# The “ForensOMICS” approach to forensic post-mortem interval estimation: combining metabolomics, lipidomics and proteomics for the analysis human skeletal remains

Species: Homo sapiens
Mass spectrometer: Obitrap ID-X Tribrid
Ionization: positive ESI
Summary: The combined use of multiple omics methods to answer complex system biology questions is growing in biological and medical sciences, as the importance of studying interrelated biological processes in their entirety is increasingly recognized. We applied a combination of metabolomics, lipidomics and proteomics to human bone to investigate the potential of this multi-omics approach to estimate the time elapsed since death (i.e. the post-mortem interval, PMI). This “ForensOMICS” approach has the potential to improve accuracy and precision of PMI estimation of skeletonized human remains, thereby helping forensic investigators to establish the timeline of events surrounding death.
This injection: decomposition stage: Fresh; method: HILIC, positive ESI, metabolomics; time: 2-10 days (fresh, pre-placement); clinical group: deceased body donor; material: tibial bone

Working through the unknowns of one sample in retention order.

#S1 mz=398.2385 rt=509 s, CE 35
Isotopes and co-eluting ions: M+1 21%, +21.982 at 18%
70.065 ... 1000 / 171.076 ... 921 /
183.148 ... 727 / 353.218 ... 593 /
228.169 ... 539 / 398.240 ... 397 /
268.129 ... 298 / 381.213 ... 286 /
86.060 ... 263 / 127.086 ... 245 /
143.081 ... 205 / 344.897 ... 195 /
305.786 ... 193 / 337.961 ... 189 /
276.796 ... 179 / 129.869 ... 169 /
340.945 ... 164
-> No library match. Formula: undetermined. Precursor loses CH3NO to 353.218.

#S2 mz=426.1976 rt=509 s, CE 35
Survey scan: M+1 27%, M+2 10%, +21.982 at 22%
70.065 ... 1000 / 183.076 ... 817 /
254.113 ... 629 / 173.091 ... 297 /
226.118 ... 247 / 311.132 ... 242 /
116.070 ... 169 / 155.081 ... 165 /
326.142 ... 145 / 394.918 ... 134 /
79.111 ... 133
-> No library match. Formula: undetermined.

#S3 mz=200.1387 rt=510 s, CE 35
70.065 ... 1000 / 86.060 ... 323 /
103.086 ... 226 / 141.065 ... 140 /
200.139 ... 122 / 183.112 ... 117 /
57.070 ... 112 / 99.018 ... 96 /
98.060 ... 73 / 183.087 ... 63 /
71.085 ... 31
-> Likely formula C9H17N3O2 ([M+H]+, ion C9H18N3O2+). Likely class: Carboxylic acids and derivatives. (p = 0.88) The spectrum may be mixed.
Candidates for C9H17N3O2 [M+H]+, with the chance of each: N-(4-amino-4-oxobutyl)pyrrolidine-2-carboxamide, NC(=O)CCCNC(=O)C1CCCN1: 19%; 2-amino-N-(4-amino-4-oxobutyl)pent-4-enamide, C=CCC(N)C(=O)NCCCC(N)=O: 4%; none of these: 77%

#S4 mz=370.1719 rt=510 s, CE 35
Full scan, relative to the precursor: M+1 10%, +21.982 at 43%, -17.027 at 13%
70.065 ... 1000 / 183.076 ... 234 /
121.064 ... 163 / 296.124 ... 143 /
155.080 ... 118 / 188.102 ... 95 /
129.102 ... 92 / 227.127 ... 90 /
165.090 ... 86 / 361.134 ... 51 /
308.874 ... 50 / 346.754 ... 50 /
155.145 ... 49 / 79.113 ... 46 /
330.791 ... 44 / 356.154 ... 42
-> Best ion formula, uncertain: C15H24N5O6+. (p = 0.61)

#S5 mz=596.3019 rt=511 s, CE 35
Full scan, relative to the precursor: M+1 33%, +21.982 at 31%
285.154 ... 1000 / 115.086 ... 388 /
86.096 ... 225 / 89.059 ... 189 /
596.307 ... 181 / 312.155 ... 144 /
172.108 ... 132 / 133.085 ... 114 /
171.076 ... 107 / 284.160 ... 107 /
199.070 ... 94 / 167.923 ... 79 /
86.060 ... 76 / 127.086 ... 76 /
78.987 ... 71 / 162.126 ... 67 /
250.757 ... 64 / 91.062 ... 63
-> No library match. Formula: undetermined.

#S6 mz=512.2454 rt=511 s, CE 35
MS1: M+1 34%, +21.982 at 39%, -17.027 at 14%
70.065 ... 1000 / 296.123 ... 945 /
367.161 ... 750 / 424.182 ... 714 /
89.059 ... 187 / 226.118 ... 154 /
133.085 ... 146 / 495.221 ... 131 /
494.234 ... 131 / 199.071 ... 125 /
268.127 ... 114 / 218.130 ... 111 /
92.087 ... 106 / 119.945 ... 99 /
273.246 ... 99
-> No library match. Formula: undetermined. Precursor loses H2O to 494.234.

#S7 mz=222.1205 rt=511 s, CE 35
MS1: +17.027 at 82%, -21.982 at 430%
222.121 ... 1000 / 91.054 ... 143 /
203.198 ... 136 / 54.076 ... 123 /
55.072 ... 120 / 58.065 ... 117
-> Best ion formula, uncertain: C9H17N3NaO2+. This ion alone may not settle the call.

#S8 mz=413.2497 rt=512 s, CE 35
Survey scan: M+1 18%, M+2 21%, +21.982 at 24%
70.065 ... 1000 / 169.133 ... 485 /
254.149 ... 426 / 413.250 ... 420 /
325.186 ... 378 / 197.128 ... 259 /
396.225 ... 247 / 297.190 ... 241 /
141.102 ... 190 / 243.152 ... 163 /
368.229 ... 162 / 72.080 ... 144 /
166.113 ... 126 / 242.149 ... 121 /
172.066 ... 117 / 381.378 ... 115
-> Best ion formula, uncertain: C18H33N6O5+. (p = 0.54)

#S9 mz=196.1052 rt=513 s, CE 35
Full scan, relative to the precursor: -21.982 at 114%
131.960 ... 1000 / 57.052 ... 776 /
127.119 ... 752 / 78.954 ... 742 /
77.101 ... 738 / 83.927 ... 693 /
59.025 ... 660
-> Best ion formula, uncertain: C7H15N3NaO2+. This ion alone may not settle the call. Much of the strong signal is not assigned to this ion.

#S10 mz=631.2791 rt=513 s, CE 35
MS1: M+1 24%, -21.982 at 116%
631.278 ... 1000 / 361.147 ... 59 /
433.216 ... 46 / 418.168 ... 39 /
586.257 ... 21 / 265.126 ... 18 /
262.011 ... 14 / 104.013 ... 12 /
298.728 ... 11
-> Best ion formula, uncertain: C26H40N8NaO9+. This ion alone may not settle the call. (p = 0.70)

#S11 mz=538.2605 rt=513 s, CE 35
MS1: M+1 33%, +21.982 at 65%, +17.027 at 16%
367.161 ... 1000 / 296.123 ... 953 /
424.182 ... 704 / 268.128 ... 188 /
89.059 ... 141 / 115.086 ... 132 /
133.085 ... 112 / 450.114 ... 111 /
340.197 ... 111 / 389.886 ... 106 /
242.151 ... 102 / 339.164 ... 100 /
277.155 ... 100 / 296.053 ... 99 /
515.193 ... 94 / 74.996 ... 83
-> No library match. Formula: undetermined.

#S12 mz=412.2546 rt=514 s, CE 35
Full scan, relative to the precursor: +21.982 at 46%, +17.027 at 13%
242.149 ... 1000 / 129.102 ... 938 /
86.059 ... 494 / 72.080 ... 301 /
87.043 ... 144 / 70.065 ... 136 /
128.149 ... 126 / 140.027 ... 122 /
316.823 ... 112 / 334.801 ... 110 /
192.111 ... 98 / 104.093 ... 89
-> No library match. Formula: undetermined.

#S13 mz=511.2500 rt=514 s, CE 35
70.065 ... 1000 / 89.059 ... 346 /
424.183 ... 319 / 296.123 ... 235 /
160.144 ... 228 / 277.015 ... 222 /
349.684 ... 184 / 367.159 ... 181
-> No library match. Formula: undetermined. The spectrum may be mixed.

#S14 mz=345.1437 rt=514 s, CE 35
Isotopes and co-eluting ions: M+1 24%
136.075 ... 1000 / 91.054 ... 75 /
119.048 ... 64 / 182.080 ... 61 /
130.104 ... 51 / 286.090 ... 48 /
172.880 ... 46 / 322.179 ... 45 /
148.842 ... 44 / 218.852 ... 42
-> [M+H]+ of C18H20N2O5; a weak lead is Tyr-Tyr, NC(Cc1ccc(O)cc1)C(=O)NC(Cc1ccc(O)cc1)C(=O)O or something close to it. Likely class: Carboxylic acids and derivatives. (p = 0.67).
Candidates for C18H20N2O5 [M+H]+, with the chance of each: Tyr-Tyr, NC(Cc1ccc(O)cc1)C(=O)NC(Cc1ccc(O)cc1)C(=O)O: 67%; none of these: 33%

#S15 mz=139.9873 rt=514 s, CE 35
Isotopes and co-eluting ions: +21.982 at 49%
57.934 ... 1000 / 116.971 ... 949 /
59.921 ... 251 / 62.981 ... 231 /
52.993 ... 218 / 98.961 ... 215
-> Likely inorganic or metal-containing ion. (p = 0.80)

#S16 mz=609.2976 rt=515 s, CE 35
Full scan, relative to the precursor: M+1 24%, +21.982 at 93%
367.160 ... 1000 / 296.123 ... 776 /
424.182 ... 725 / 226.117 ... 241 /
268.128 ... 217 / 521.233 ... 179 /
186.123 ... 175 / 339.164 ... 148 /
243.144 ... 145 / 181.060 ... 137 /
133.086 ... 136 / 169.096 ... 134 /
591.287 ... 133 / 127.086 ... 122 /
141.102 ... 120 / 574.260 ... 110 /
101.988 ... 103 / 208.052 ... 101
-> Best ion formula, uncertain: C26H41N8O9+. (p = 0.72)

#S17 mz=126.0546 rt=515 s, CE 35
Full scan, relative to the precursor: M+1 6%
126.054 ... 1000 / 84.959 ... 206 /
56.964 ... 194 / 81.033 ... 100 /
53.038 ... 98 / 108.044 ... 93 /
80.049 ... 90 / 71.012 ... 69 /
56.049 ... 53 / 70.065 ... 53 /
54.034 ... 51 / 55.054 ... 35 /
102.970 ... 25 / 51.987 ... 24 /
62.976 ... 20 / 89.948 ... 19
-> Likely formula C6H7NO2 ([M+H]+, ion C6H8NO2+). (p = 0.79).
Candidates for C6H7NO2 [M+H]+, with the chance of each: 7-methyl-4H-1,4-oxazepin-5-one, CC1=CC(=O)NC=CO1: 9%; 2-methyl-4H-1,4-oxazepin-5-one, CC1=CNC(=O)C=CO1: 6%; Cc1occc(=O)c1N (in silico): 4%; 2-methyl-1,4-oxazepin-6-ol, CC1=CN=CC(O)=CO1: 3%; Cc1c(N)occc1=O (in silico): 3%; none of these: 75%

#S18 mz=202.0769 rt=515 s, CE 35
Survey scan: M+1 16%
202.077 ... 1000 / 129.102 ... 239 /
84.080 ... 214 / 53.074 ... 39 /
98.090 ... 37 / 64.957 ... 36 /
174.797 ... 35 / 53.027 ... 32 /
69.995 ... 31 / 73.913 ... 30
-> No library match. Formula: undetermined.

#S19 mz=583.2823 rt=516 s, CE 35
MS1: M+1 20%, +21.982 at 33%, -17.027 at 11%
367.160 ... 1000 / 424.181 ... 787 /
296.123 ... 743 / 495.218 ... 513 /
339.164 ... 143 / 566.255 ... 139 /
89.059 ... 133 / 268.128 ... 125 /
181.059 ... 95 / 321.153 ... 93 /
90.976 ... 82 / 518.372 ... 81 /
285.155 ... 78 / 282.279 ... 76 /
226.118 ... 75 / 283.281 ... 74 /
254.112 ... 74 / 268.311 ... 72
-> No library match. Formula: undetermined. Precursor loses NH3 to 566.255.

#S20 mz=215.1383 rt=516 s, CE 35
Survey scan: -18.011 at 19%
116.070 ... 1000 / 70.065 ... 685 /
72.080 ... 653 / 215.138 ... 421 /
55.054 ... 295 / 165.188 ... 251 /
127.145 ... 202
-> Likely Valylproline, CC(C)C(N)C(=O)N1CCCC1C(=O)O or a close isomer (C10H18N2O3, [M+H]+). Likely class: Carboxylic acids and derivatives. (p = 0.74).
Candidates for C10H18N2O3 [M+H]+, with the chance of each: Valylproline, CC(C)C(N)C(=O)N1CCCC1C(=O)O: 74%; none of these: 26%

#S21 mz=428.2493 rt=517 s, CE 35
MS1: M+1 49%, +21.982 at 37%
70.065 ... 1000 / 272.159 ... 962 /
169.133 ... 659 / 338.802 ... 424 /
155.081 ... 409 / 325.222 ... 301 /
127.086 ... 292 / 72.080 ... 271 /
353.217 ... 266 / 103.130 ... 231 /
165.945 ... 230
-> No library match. Formula: undetermined. Precursor loses C2H5NO2 to 353.217.

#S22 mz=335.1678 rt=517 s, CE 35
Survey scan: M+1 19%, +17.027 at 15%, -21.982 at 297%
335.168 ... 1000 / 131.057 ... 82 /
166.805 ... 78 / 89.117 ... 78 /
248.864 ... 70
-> The ion is C14H24N4NaO4+. This ion alone may not settle the call.

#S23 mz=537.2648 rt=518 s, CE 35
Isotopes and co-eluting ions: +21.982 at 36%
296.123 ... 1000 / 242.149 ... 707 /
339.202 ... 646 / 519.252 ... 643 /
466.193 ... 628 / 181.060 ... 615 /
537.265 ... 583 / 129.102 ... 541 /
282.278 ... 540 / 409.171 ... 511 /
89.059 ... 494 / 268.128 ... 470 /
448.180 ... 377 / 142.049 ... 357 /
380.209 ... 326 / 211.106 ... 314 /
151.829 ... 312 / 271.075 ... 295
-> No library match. Formula: undetermined. Precursor loses H2O to 519.252.

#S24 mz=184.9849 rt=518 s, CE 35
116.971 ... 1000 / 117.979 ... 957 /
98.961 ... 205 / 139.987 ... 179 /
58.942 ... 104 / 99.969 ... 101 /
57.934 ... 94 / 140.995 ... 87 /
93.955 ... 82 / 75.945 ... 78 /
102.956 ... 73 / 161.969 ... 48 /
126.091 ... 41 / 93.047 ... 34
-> Likely inorganic or metal-containing ion. (p = 0.80)

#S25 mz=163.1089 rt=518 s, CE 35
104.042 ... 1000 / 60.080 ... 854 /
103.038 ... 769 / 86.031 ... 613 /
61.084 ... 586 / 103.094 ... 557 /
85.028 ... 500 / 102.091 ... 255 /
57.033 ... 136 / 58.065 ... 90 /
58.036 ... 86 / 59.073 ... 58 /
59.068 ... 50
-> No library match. Formula: undetermined. The spectrum may be mixed.
